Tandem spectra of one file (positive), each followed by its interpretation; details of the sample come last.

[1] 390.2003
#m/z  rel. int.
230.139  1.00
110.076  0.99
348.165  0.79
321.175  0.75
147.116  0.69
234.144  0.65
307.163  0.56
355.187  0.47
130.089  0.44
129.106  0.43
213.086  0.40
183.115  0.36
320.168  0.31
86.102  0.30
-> Tentative composition C20H28N3O5+. Another ion of the same compound would help confirm this. RT = 2.6 min

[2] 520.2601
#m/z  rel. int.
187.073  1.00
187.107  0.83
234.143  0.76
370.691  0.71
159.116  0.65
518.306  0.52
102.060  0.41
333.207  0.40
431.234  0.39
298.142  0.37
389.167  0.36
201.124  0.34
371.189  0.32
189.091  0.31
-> Tentative composition C21H38N5O10+. This scan alone may not settle the call. Confidence 0.63. RT = 2.6 min.
Peaks: 189.091 = C12H13O2+; 201.124 = C9H17N2O3+; 298.142 = C15H22O6+•; 389.167 = C15H25N4O8+; 431.234 = C15H35N4O10+

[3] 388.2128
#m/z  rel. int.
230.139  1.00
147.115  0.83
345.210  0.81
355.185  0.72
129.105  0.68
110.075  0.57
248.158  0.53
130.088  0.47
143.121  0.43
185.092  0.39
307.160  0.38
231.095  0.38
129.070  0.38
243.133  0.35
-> Neutral losses: HNCO to 345.210. Fragments with one fitting formula: 129.070 C10H9+. No formula scored well. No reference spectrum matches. RT = 2.6 min

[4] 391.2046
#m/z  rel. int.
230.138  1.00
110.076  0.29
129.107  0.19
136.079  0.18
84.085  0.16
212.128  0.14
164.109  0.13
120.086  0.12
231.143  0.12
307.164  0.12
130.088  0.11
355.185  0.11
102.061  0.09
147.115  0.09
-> Ion formula C17H31N2O8+; adduct and structure open. This scan alone may not settle the call. RT = 2.6 min

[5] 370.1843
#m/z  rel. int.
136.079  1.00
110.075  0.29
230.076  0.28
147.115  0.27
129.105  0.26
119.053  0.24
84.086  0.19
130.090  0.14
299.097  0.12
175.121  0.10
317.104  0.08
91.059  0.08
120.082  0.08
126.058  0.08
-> Tentative composition C18H28NO7+. Much of the strong signal is not assigned to this ion. RT = 2.5 min

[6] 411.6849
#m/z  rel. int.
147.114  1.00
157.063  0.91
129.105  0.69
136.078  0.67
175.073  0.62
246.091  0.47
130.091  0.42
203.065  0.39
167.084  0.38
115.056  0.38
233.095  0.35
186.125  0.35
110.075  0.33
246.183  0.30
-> No formula scored well. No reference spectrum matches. RT = 2.6 min

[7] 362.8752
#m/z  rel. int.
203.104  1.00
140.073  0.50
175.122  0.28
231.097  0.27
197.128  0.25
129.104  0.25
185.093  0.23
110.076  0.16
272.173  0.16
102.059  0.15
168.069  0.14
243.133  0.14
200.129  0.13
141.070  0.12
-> Fragments with one fitting formula: 141.070 C11H9+. No formula scored well. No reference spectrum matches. RT = 2.6 min

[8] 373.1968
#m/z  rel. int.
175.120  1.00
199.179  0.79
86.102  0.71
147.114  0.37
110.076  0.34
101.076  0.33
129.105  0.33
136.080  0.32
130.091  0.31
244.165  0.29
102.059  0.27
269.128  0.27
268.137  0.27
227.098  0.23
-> Tentative composition C22H29O5+. This scan alone may not settle the call. Much of the strong signal is not assigned to this ion. RT = 2.6 min

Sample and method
Species: Mus musculus
Acquired on: maXis 4G
This injection: material: caecum; treatment: taurocholic acid gavage; extract: methanol-water (7:3)
Dataset: Bile acids gavage experiment
Tags: bile acids, mice
Accession: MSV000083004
